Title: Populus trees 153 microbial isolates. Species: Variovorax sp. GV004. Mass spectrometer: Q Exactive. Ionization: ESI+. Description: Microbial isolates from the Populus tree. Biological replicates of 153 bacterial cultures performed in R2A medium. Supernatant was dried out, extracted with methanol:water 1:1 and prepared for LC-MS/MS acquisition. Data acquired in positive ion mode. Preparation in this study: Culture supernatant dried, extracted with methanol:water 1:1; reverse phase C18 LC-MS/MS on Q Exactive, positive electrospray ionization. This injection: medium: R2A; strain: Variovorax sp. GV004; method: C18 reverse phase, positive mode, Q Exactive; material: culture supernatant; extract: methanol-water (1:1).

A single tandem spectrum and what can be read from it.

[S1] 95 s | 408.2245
156.0771;1000 C6H10N3O2+
110.0715;307 C5H8N3+
140.0708;290 C7H10NO2+
129.1024;257
408.2254;187 C19H30N5O5+ (precursor)
112.0759;161 C6H10NO+
323.1969;149 C17H27N2O4+ loss of C2H3N3O
225.1602;86 C12H21N2O2+ loss of C7H9N3O3
136.0759;69 C8H10NO+
371.2186;64
120.0810;55
324.2006;53
226.1638;43
116.0708;41 C5H10NO2+
351.1699;37
157.0803;35
155.0817;34
353.2082;34
390.2141;32
Interpretation: Ion C19H30N5O5+, likely [M+H]+ of C19H29N5O5; structure open. (p = 0.79).
Candidates for C19H29N5O5 [M+H]+, with the chance of each: CCC(C)C(NC(=O)C1CCCN1C(C)=O)C(=O)NC(Cc1cnc[nH]1)C(=O)O (in silico), p=0.08 | CCCCCC=CC(=O)NC(CCC(N)=O)C(=O)NC(Cc1cnc[nH]1)C(=O)O (in silico), p=0.03 | other, p=0.89
